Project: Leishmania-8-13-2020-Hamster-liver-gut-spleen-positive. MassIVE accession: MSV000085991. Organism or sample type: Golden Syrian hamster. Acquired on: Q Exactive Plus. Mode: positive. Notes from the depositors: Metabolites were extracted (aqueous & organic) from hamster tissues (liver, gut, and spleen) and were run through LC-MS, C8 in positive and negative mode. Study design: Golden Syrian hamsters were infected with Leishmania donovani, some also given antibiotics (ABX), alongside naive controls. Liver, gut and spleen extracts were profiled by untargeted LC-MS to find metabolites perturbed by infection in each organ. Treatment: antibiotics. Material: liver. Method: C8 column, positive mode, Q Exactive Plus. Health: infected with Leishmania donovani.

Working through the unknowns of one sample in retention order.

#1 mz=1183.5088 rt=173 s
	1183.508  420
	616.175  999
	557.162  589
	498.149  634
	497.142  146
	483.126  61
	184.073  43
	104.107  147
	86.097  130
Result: Small ions: 104.107 C5H14NO+, 86.097 C5H12N+.

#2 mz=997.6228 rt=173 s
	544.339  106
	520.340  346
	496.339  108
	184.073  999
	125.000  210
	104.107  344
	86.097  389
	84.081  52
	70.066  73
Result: Small ions: 104.107 C5H14NO+, 86.097 C5H12N+, 84.081 C5H10N+, 70.066 C4H8N+. Possible markers: 104.107 (choline).

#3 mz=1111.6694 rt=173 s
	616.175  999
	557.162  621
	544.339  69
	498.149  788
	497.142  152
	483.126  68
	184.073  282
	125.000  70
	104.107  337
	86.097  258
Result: Small ions: 104.107 C5H14NO+, 86.097 C5H12N+. Possible markers: 104.107 (choline).
